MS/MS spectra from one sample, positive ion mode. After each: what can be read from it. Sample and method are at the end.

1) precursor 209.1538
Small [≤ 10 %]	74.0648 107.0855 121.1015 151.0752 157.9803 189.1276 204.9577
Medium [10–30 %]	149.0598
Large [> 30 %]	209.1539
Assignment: Ion formula probably C13H21O2+. RT 5.6 min.

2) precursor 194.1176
Small [≤ 10 %]	57.0703 84.9599 107.0491 [C7H7O+ (C4H9NO lost)] 136.0473 148.9776 149.1324 189.0441
Medium [10–30 %]	58.0657 [C3H8N+ (C8H8O2 lost)]
Large [> 30 %]	135.0441 [C8H7O2+ (C3H9N lost)] 194.1176 [precursor]
Assignment: Tentatively (4-carboxyphenyl)methyl-trimethylazanium, C[N+](C)(C)Cc1ccc(C(=O)O)cc1 (C11H16NO2, [M]+). RT 5.2 min.
Possible structures for C11H16NO2 [M]+ (probability): (4-carboxyphenyl)methyl-trimethylazanium, C[N+](C)(C)Cc1ccc(C(=O)O)cc1, p=57%; (3-carboxyphenyl)methyl-trimethylazanium, C[N+](C)(C)Cc1cccc(C(=O)O)c1, p=6%; something else, p=37%

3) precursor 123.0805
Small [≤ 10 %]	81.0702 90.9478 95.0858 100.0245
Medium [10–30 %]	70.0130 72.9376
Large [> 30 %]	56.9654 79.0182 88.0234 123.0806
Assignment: C8H11O+; most likely C8H10O as [M+H]+. No structure assigned. RT 5.7 min.

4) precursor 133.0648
Small [≤ 10 %]	86.0968 89.0021 91.0544 [C7H7+ (C2H2O lost)] 99.0030 103.0544 [C8H7+ (CH2O lost)]
Medium [10–30 %]	79.0545 [C6H7+ (C3H2O lost)] 122.0193 123.0804
Large [> 30 %]	105.0701 [C8H9+ (CO lost)] 133.0650 [precursor]
Assignment: Composition C9H9O+; not identified further. A better scan would help confirm this. RT 5.2 min.

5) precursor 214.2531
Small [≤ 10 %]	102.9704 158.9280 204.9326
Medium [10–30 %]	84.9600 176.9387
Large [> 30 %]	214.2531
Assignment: Ion formula probably C14H32N+. RT 5.4 min.

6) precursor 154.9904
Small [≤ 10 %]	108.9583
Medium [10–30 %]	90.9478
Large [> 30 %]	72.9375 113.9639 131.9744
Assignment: Reads as inorganic or metal-containing ion. RT 5.4 min.

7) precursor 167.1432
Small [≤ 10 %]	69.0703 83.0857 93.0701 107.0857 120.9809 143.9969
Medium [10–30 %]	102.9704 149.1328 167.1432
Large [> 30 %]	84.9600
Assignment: Composition C11H19O+; not identified further. Much of the strong signal is not assigned to this ion. RT 5.4 min.

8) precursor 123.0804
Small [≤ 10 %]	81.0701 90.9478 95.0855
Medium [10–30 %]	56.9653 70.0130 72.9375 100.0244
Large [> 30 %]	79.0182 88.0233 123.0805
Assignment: C8H11O+; most likely C8H10O as [M+H]+. No structure assigned. RT 5.2 min.

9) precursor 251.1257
Small [≤ 10 %]	57.0705 [C4H9+ (C8H11NaO4 lost)] 81.0702 [C6H9+ (C6H11NaO4 lost)] 108.0442
Large [> 30 %]	193.0835 [C9H14NaO3+ (C3H6O lost)] 251.1253 [precursor]
Assignment: Ion formula probably C12H20NaO4+. RT 5.6 min.

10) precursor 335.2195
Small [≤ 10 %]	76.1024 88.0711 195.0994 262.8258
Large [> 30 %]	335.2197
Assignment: C18H32NaO4+; most likely C18H32O4 as [M+Na]+. No structure assigned. RT 5.7 min.

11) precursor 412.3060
Small [≤ 10 %]	69.0703 [C5H9+] 81.0700 [C6H9+] 83.0859 [C6H11+] 95.0856 [C7H11+] 123.0418 317.7234
Large [> 30 %]	84.0447 [C4H6NO+] 102.0552 [C4H8NO2+] 130.0500 [C5H8NO3+] 148.0607 [C5H10NO4+]
Assignment: A weak lead: FA 18:1 amide of glutamic acid, C23H41NO5, [M+H]+. RT 6.0 min.

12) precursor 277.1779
Small [≤ 10 %]	81.0701 [C6H9+ (C9H17NaO3 lost)] 84.9598 149.1327 [C11H17+ (C4H9NaO3 lost)] 212.9461
Medium [10–30 %]	93.0701 [C7H9+ (C8H17NaO3 lost)] 95.0856 [C7H11+ (C8H15NaO3 lost)] 107.0858 [C8H11+ (C7H15NaO3 lost)] 121.1013 [C9H13+ (C6H13NaO3 lost)] 135.1167 [C10H15+ (C5H11NaO3 lost)]
Large [> 30 %]	277.1778 [precursor]
Assignment: Ion formula probably C15H26NaO3+. RT 5.1 min.

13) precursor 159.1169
Small [≤ 10 %]	55.9350 105.0699 [C8H9+ (C4H6 lost)] 128.9506 135.9453 153.9563
Medium [10–30 %]	90.9768 117.0700 [C9H9+ (C3H6 lost)] 117.9597 131.0856 [C10H11+ (C2H4 lost)]
Large [> 30 %]	159.1171 [precursor]
Assignment: Composition C12H15+; not identified further. A better scan would help confirm this. RT 5.4 min.

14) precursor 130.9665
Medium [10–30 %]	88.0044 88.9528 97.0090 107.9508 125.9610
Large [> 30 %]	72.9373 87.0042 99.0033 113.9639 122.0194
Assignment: Probably not a sample metabolite as such: iron adduct ion, FeC2H5NO2+. RT 4.8 min.

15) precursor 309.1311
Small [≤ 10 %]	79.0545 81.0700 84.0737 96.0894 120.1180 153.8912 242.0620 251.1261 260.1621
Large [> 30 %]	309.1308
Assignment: Ion formula probably C14H22NaO6+. A better scan would help confirm this. RT 4.8 min.

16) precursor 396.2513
Small [≤ 10 %]	84.0810 [C5H10N+] 186.0706
Medium [10–30 %]	209.0785 225.2409 378.2412 [C18H37NO5P+ (H2O lost)] 396.2494 [precursor]
Large [> 30 %]	224.2377 [C15H30N+ (C3H9O6P lost)] 242.2487 [C15H32NO+ (C3H7O5P lost)]
Assignment: C18H39NO6P+; most likely C18H38NO6P as [M+H]+. No structure assigned. RT 5.4 min.

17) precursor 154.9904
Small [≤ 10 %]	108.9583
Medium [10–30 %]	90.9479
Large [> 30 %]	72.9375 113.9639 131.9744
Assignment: Reads as inorganic or metal-containing ion. RT 6.0 min.

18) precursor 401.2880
Small [≤ 10 %]	112.9175 123.0419 145.0611 185.2327 198.1379 202.9221 309.2402 [C17H34NaO3+ (C3H8O3 lost)] 397.2555
Medium [10–30 %]	115.0368 [C3H8NaO3+]
Large [> 30 %]	401.2879 [precursor]
Assignment: C20H42NaO6+; most likely C20H42O6 as [M+Na]+. No structure assigned. A better scan would help confirm this. RT 6.0 min.

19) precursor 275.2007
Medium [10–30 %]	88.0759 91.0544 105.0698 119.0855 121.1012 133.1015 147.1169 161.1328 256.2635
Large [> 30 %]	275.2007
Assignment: By mass alone: 161.1328 C12H17+, 147.1169 C11H15+, 133.1015 C10H13+, 121.1012 C9H13+, 119.0855 C9H11+, 105.0698 C8H9+, 91.0544 C7H7+. Formula: undetermined. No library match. RT 5.2 min.

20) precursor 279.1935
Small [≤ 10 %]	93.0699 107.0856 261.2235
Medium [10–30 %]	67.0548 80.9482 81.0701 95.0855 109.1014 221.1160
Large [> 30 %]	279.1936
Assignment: By mass alone: 109.1014 C8H13+, 95.0855 C7H11+, 93.0699 C7H9+, 81.0701 C6H9+. Formula: undetermined. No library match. RT 5.7 min.

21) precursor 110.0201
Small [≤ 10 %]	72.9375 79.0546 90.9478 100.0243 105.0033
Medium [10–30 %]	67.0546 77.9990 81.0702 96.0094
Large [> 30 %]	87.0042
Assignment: Formula: undetermined. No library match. RT 4.8 min.

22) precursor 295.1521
Small [≤ 10 %]	81.0700 [C6H9+] 95.0854 [C7H11+]
Medium [10–30 %]	121.1015 [C9H13+ (C5H11NaO5 lost)] 179.0683 [C8H12NaO3+ (C6H12O2 lost)] 181.0838 [C8H14NaO3+ (C6H10O2 lost)] 195.1000 [C9H16NaO3+ (C5H8O2 lost)] 277.2157
Large [> 30 %]	123.0414 [C5H8NaO2+ (C9H16O3 lost)] 237.1097 [C11H18NaO4+ (C3H6O lost)] 295.1521 [precursor]
Assignment: C14H24NaO5+; most likely C14H24O5 as [M+Na]+. No structure assigned. RT 5.8 min.
Possible structures for C14H24O5 [M+Na]+ (probability): CC(CC1COC(C)(C)O1)C1OC(C)(C)OC1C=O, p=9%; CC=CC1OC(C)(C)OC1C(O)C1COC(C)(C)O1, p=5%; something else, p=86%

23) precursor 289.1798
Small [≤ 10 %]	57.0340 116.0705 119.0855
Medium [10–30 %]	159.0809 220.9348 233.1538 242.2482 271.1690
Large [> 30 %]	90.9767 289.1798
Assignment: Composition C18H25O3+; not identified further. A better scan would help confirm this. RT 5.1 min.

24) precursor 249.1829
Small [≤ 10 %]	147.1165 [C11H15+ (C3H11NaO2 lost)] 160.8202 203.0597
Medium [10–30 %]	95.0856 [C7H11+ (C7H15NaO2 lost)]
Large [> 30 %]	249.1830 [precursor]
Assignment: Ion formula probably C14H26NaO2+. RT 5.5 min.
Possible structures for C14H26O2 [M+Na]+ (probability): 2-Hexenyl octanoate, CCCC=CCOC(=O)CCCCCCC, p=33%; something else, p=67%

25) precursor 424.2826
Small [≤ 10 %]	83.0857 [C6H11+] 123.0422 245.2859
Medium [10–30 %]	84.0809 [C5H10N+] 253.2722 383.1809 406.2726 [C20H41NO5P+ (H2O lost)] 424.2822 [precursor]
Large [> 30 %]	252.2689 [C17H34N+ (C3H9O6P lost)] 270.2801 [C17H36NO+ (C3H7O5P lost)]
Assignment: C20H43NO6P+; most likely C20H42NO6P as [M+H]+. No structure assigned. Class: Glycerophospholipids. RT 6.0 min.

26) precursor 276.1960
Small [≤ 10 %]	107.0858 [C8H11+ (C9H15NO2 lost)] 118.9085 133.1013 [C10H13+ (C7H13NO2 lost)] 145.1899 166.0875 [C9H12NO2+ (C8H14 lost)] 179.9088 230.9577
Medium [10–30 %]	124.0395 [C6H6NO2+ (C11H20 lost)] 138.0550 [C7H8NO2+ (C10H18 lost)]
Large [> 30 %]	276.1964 [precursor]
Assignment: C17H26NO2+; most likely C17H25NO2 as [M+H]+. No structure assigned. RT 6.1 min.
Possible structures for C17H25NO2 [M+H]+ (probability): Menthyl anthranilate, CC1CCC(C(C)C)C(OC(=O)c2ccccc2N)C1, p=13%; something else, p=87%

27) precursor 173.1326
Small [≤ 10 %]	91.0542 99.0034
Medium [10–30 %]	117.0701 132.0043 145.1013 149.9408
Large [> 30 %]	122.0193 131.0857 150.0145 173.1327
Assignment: Composition C13H17+; not identified further. RT 4.9 min.

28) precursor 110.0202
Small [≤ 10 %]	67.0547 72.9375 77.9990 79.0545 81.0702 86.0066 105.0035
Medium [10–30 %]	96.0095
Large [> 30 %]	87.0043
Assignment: Formula: undetermined. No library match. RT 5.3 min.

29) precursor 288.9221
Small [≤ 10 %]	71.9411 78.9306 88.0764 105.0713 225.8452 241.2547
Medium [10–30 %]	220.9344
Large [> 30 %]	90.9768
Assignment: Reads as inorganic or metal-containing ion. RT 5.0 min.

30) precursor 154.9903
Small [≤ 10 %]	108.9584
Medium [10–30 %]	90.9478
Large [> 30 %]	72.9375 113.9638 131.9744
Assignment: Reads as inorganic or metal-containing ion. RT 4.9 min.

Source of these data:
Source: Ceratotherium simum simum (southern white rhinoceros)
Acquired on: Q Exactive
Preparation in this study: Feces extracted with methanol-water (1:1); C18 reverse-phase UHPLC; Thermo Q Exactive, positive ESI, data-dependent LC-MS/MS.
Run details: latitude and longitude as deposited: 32.88 N, 117.23 W; sex: female; extract: methanol-water (1:1); method: C18 reverse phase, positive ESI, Q Exactive; setting: zoo; health: healthy; material: feces
Study: SD Zoo - Rhino fecal samples 2019
Accession: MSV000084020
